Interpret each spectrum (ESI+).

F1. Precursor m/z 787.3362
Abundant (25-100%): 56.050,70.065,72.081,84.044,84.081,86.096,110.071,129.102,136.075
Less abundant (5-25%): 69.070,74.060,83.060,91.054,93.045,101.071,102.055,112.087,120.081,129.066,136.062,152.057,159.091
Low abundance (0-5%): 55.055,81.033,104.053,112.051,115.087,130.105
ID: Small ions: 159.091 C10H11N2+, 136.075 C8H10NO+, 129.102 C6H13N2O+, 129.066 C5H9N2O2+, 120.081 C8H10N+, 112.087 C5H10N3+, 110.071 C5H8N3+, 102.055 C4H8NO2+, 101.071 C4H9N2O+, 93.045 C5H5N2+, 91.054 C7H7+, 86.096 C5H12N+, 84.081 C5H10N+, 84.044 C4H6NO+, 83.060 C4H7N2+, 74.060 C3H8NO+, 72.081 C4H10N+, 70.065 C4H8N+, 69.070 C5H9+, 56.050 C3H6N+. Possible markers: 136.075 (tyrosine immonium), 120.081 (phenylalanine immonium), 110.071 (histidine immonium). No formula scored well. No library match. Eluted at 374 s.

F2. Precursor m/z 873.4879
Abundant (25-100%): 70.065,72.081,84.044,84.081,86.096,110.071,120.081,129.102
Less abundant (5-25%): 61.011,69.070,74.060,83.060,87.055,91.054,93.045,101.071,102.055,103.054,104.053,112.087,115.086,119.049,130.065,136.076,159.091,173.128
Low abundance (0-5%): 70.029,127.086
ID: Small ions: 173.128 C8H17N2O2+, 159.091 C10H11N2+, 136.076 C8H10NO+, 130.065 C9H8N+, 129.102 C6H13N2O+, 120.081 C8H10N+, 115.086 C5H11N2O+, 112.087 C5H10N3+, 110.071 C5H8N3+, 103.054 C8H7+, 102.055 C4H8NO2+, 101.071 C4H9N2O+, 93.045 C5H5N2+, 91.054 C7H7+, 87.055 C3H7N2O+, 86.096 C5H12N+, 84.081 C5H10N+, 84.044 C4H6NO+, 83.060 C4H7N2+, 74.060 C3H8NO+, 72.081 C4H10N+, 70.065 C4H8N+, 69.070 C5H9+. Possible markers: 136.076 (tyrosine immonium), 120.081 (phenylalanine immonium), 110.071 (histidine immonium). No formula scored well. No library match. Eluted at 362 s.

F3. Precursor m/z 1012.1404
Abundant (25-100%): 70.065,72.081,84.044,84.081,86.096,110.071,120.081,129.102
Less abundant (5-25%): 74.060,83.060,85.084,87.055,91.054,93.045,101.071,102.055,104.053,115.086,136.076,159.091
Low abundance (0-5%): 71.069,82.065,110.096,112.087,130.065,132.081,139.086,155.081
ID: Small ions: 159.091 C10H11N2+, 136.076 C8H10NO+, 129.102 C6H13N2O+, 120.081 C8H10N+, 115.086 C5H11N2O+, 110.071 C5H8N3+, 102.055 C4H8NO2+, 101.071 C4H9N2O+, 93.045 C5H5N2+, 91.054 C7H7+, 87.055 C3H7N2O+, 86.096 C5H12N+, 84.081 C5H10N+, 84.044 C4H6NO+, 83.060 C4H7N2+, 74.060 C3H8NO+, 72.081 C4H10N+, 70.065 C4H8N+. Possible markers: 136.076 (tyrosine immonium), 120.081 (phenylalanine immonium), 110.071 (histidine immonium). No formula scored well. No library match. Eluted at 368 s.

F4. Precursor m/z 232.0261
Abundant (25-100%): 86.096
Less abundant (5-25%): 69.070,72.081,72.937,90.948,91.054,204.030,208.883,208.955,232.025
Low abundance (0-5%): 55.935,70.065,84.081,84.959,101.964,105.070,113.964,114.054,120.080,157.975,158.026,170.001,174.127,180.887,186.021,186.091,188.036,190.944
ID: Small ions: 91.054 C7H7+, 69.070 C5H9+. No formula scored well. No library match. Eluted at 406 s.

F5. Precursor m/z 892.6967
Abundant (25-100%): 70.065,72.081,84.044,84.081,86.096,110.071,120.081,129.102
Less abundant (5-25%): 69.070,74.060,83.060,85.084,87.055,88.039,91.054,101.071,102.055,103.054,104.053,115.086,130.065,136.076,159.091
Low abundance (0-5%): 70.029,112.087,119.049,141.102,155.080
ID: Small ions: 159.091 C10H11N2+, 136.076 C8H10NO+, 130.065 C9H8N+, 129.102 C6H13N2O+, 120.081 C8H10N+, 115.086 C5H11N2O+, 110.071 C5H8N3+, 103.054 C8H7+, 102.055 C4H8NO2+, 101.071 C4H9N2O+, 91.054 C7H7+, 88.039 C3H6NO2+, 87.055 C3H7N2O+, 86.096 C5H12N+, 84.081 C5H10N+, 84.044 C4H6NO+, 83.060 C4H7N2+, 74.060 C3H8NO+, 72.081 C4H10N+, 70.065 C4H8N+, 69.070 C5H9+. Possible markers: 136.076 (tyrosine immonium), 120.081 (phenylalanine immonium), 110.071 (histidine immonium). No formula scored well. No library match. Eluted at 368 s.

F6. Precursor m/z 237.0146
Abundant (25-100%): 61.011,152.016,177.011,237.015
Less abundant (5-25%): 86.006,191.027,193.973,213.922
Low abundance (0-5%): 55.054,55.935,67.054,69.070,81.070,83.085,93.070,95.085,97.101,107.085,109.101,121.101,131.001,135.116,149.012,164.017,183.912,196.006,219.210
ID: [M+H]+ of C10H8N2OS2; best candidate, uncertain: 2-(4,5-dihydro-1,3-thiazol-2-yl)-1,3-benzothiazol-6-ol, Oc1ccc2nc(C3=NCCS3)sc2c1. Likely class: Benzothiazoles. Estimated probability 0.52. Eluted at 450 s.
Peaks: 61.011 C2H5S+ (C8H4N2OS lost); 86.006 C3H4NS+ (C7H5NOS lost); 152.016 C7H6NOS+ (C3H3NS lost); 177.011 C8H5N2OS+ (C2H4S lost); 191.027 C9H7N2OS+ (CH2S lost); 237.015 C10H9N2OS2+ precursor
Chance of each structure for C10H8N2OS2 [M+H]+: 2-(4,5-dihydro-1,3-thiazol-2-yl)-1,3-benzothiazol-6-ol, Oc1ccc2nc(C3=NCCS3)sc2c1 (0.52); 2-(4,5-dihydro-1,3-thiazol-2-yl)-1,2-benzothiazol-3-one, O=c1c2ccccc2sn1C1=NCCS1 (0.04); 2-(4,5-dihydro-1,3-thiazol-2-yl)-1,3-benzothiazol-4-ol, Oc1cccc2sc(C3=NCCS3)nc12 (0.04); none of these (0.40)

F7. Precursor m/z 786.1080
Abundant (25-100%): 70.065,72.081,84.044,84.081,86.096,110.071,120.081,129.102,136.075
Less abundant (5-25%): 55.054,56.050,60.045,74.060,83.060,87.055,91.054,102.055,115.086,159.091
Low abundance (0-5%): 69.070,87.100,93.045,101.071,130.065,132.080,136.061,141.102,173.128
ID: Small ions: 159.091 C10H11N2+, 136.075 C8H10NO+, 129.102 C6H13N2O+, 120.081 C8H10N+, 115.086 C5H11N2O+, 110.071 C5H8N3+, 102.055 C4H8NO2+, 91.054 C7H7+, 87.055 C3H7N2O+, 86.096 C5H12N+, 84.081 C5H10N+, 84.044 C4H6NO+, 83.060 C4H7N2+, 74.060 C3H8NO+, 72.081 C4H10N+, 70.065 C4H8N+, 60.045 C2H6NO+, 56.050 C3H6N+, 55.054 C4H7+. Possible markers: 136.075 (tyrosine immonium), 120.081 (phenylalanine immonium), 110.071 (histidine immonium). No formula scored well. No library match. Eluted at 363 s.

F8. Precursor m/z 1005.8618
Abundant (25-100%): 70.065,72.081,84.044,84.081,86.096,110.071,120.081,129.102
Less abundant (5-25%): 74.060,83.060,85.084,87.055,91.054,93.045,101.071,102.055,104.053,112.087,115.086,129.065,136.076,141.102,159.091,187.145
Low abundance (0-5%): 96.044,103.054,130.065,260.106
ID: Small ions: 159.091 C10H11N2+, 141.102 C7H13N2O+, 136.076 C8H10NO+, 129.102 C6H13N2O+, 129.065 C5H9N2O2+, 120.081 C8H10N+, 115.086 C5H11N2O+, 112.087 C5H10N3+, 110.071 C5H8N3+, 102.055 C4H8NO2+, 101.071 C4H9N2O+, 93.045 C5H5N2+, 91.054 C7H7+, 87.055 C3H7N2O+, 86.096 C5H12N+, 84.081 C5H10N+, 84.044 C4H6NO+, 83.060 C4H7N2+, 74.060 C3H8NO+, 72.081 C4H10N+, 70.065 C4H8N+. Possible markers: 136.076 (tyrosine immonium), 120.081 (phenylalanine immonium), 110.071 (histidine immonium). No formula scored well. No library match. Eluted at 358 s.

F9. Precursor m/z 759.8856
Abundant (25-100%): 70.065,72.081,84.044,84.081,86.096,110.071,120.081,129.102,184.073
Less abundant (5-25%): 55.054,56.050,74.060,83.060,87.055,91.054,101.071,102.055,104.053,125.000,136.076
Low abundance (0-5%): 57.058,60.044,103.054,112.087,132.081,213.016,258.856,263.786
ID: Small ions: 136.076 C8H10NO+, 129.102 C6H13N2O+, 120.081 C8H10N+, 110.071 C5H8N3+, 102.055 C4H8NO2+, 101.071 C4H9N2O+, 91.054 C7H7+, 87.055 C3H7N2O+, 86.096 C5H12N+, 84.081 C5H10N+, 84.044 C4H6NO+, 83.060 C4H7N2+, 74.060 C3H8NO+, 72.081 C4H10N+, 70.065 C4H8N+, 56.050 C3H6N+, 55.054 C4H7+. Possible markers: 136.076 (tyrosine immonium), 120.081 (phenylalanine immonium), 110.071 (histidine immonium). No formula scored well. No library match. Eluted at 355 s.

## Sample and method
Organism: Mus musculus
Acquired on: Q Exactive
Preparation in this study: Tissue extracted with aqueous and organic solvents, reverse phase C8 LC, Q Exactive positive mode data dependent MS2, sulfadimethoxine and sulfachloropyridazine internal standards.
Material: small intestine tissue
Distance from anus: 25 cm
Health: Chagas disease
Setting: jejunum
Treatment: Trypanosoma cruzi infection
Method: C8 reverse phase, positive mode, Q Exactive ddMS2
Time: 12 days post infection
Title: Mice GIMap Small-Intestine Positive
MassIVE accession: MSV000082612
